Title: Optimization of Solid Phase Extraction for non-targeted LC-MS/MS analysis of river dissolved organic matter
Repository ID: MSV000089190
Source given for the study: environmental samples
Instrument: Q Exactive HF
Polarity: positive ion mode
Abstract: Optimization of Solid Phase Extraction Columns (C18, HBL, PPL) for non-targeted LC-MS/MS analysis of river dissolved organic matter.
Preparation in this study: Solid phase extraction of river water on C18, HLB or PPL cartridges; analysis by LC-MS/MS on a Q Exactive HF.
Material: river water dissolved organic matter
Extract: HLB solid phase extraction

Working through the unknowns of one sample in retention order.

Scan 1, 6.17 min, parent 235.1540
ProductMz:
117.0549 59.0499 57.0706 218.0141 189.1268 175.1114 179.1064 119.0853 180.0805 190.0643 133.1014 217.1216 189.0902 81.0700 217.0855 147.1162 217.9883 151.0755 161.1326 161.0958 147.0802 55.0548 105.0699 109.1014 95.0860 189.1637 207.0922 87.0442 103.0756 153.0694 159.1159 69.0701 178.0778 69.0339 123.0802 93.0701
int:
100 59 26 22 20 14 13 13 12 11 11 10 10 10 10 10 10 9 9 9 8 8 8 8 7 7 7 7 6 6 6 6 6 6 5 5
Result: Likely formula C11H22O5 ([M+H]+, ion C11H23O5+). (p = 0.77).
Peaks: 55.0548 C4H7+; 57.0706 C4H9+; 59.0499 C3H7O+; 69.0339 C4H5O+; 69.0701 C5H9+; 81.0700 C6H9+; 87.0442 C4H7O2+; 93.0701 C7H9+; 95.0860 C7H11+; 103.0756 C5H11O2+; 105.0699 C8H9+; 109.1014 C8H13+; 117.0549 C5H9O3+; 119.0853 C9H11+; 123.0802 C8H11O+; 133.1014 C10H13+; 147.0802 C10H11O+ (CH12O4 lost); 151.0755 C9H11O2+ (C2H12O3 lost)

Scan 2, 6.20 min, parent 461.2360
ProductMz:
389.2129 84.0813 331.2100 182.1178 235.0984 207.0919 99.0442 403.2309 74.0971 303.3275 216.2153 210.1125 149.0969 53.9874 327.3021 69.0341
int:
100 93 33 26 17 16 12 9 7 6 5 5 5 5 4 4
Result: Fragments with one fitting formula: 99.0442 C5H7O2+, 84.0813 C5H10N+.

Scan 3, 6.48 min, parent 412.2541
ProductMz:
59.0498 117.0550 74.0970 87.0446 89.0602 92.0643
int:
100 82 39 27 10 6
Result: Ion formula probably C18H38NO9+. (p = 0.65).
Peaks: 59.0498 C3H7O+; 87.0446 C4H7O2+; 89.0602 C4H9O2+; 117.0550 C5H9O3+

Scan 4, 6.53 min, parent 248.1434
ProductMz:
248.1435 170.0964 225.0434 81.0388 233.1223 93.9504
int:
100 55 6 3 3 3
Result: Likely formula C18H17N ([M+H]+, ion C18H18N+). (p = 0.83).
Peaks: 170.0964 C12H12N+ (C6H6 lost); 248.1435 precursor

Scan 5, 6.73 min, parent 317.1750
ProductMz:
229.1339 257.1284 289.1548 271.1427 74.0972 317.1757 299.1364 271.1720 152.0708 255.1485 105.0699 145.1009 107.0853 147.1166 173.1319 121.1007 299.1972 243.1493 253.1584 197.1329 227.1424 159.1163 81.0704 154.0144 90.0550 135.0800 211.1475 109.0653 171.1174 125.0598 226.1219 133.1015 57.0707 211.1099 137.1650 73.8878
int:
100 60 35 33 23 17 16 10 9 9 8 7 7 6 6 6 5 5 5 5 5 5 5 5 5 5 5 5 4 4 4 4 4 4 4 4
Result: Composition C19H25O4+; not identified further. A better scan would help confirm this. Some main peaks are unassigned, so the spectrum may be mixed.

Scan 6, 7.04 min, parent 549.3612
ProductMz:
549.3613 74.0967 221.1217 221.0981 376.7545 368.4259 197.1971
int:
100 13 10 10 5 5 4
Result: Ion formula probably C26H54NaO10+. Another ion of the same compound would help confirm this.

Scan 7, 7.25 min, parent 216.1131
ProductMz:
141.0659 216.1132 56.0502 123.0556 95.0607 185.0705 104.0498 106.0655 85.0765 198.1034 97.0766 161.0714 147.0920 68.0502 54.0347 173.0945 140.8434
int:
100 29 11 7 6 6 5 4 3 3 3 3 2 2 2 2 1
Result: Likely formula C12H13N3O ([M+H]+, ion C12H14N3O+). Some main peaks are unassigned, so the spectrum may be mixed.

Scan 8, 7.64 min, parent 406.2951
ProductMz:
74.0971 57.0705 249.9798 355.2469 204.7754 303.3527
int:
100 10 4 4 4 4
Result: Ion formula probably C24H40NO4+. (p = 0.74).
Peaks: 57.0705 C4H9+; 74.0971 C4H12N+

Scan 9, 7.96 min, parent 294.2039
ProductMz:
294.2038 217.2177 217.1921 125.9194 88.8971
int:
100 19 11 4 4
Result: Composition C15H29NNaO3+; not identified further. Another ion of the same compound would help confirm this.

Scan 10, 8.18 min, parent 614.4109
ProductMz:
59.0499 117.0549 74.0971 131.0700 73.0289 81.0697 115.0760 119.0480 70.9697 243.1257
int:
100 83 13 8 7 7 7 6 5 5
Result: Likely formula C29H56O12 ([M+NH4]+, ion C29H60NO12+). (p = 0.83).
Peaks: 59.0499 C3H7O+; 73.0289 C3H5O2+; 81.0697 C6H9+; 115.0760 C6H11O2+; 117.0549 C5H9O3+; 131.0700 C6H11O3+

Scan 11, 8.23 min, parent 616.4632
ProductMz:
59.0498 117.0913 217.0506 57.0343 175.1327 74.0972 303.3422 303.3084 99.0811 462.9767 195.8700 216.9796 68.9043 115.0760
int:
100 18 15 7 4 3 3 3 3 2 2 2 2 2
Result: Likely PPG (10), CC(O)COC(C)COC(C)COC(C)COC(C)COC(C)COC(C)COC(C)COC(C)COC(C)CO (C30H62O11, [M+NH4]+). Class: Organooxygen compounds. (p = 0.79).
Possible structures for C30H62O11 [M+NH4]+ (probability): PPG (10), CC(O)COC(C)COC(C)COC(C)COC(C)COC(C)COC(C)COC(C)COC(C)COC(C)CO, p=0.79; CC(O)COC(C)COC(C)COC(C)COC(C)COCC(C)OCC(C)OCC(C)OCC(C)OCC(C)O, p=0.06; none of these, p=0.15
Peaks: 57.0343 C3H5O+; 59.0498 C3H7O+; 117.0913 C6H13O2+

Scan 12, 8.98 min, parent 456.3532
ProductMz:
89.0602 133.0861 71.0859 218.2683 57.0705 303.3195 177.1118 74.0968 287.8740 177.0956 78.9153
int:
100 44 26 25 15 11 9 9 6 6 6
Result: Tentatively CCCCCCCCOCCOCCOCCOCCOCCOCCOCCO or a related isomer (C22H46O8, [M+NH4]+). Class: Organooxygen compounds. (p = 0.50).
Possible structures for C22H46O8 [M+NH4]+ (probability): CCCCCCCCOCCOCCOCCOCCOCCOCCOCCO, p=0.40; CCCCC(CC)COCCOCCOCCOCCOCCOCCOCCO, p=0.04; none of these, p=0.56
Peaks: 57.0705 C4H9+; 71.0859 C5H11+; 89.0602 C4H9O2+; 133.0861 C6H13O3+; 177.1118 C8H17O4+

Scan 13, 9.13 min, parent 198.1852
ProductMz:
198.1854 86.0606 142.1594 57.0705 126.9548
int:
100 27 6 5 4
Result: [M+H]+ of C12H23NO; best candidate, uncertain: N-Octyl-2-pyrrolidone, CCCCCCCCN1CCCC1=O. (p = 0.51).
Possible structures for C12H23NO [M+H]+ (probability): N-Octyl-2-pyrrolidone, CCCCCCCCN1CCCC1=O, p=0.51; none of these, p=0.49
Peaks: 57.0705 C4H9+; 86.0606 C4H8NO+; 142.1594 C9H20N+ (C3H4O lost); 198.1854 precursor

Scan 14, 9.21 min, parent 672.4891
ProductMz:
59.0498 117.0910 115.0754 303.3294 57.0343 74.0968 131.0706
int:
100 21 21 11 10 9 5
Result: Likely formula C33H66O12 ([M+NH4]+, ion C33H70NO12+). Class: Organooxygen compounds. (p = 0.80).
Possible structures (probability): CC(O)COC(C)COC(C)COC(C)COC(C)COC(C)COC(C)COC(C)COC(C)COC(C)COCC1CO1 as [M+NH4]+ (in silico), p=0.13; CC(O)COC(C)COC(C)COCCN(CCOCC(C)OCC(C)OCC(C)O)CCOC(C)COC(C)COC(C)CO as [M+H]+, p=0.13; none of these, p=0.74
Peaks: 57.0343 C3H5O+; 59.0498 C3H7O+; 115.0754 C6H11O2+; 117.0910 C6H13O2+; 131.0706 C6H11O3+

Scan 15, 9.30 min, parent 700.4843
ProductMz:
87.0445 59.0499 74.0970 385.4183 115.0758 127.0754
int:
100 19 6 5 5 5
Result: Fragments with one fitting formula: 87.0445 C4H7O2+, 74.0970 C4H12N+. Candidate ion formulas, none certain: C34H70NO13+, score 0.41.

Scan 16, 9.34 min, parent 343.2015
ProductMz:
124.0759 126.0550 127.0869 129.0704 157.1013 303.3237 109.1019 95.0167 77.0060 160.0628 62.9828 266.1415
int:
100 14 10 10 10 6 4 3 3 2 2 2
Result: Likely formula C20H26N2O3 ([M+H]+, ion C20H27N2O3+). (p = 0.89).
Peaks: 124.0759 C7H10NO+; 126.0550 C6H8NO2+; 127.0869 C6H11N2O+; 129.0704 C10H9+; 157.1013 C12H13+
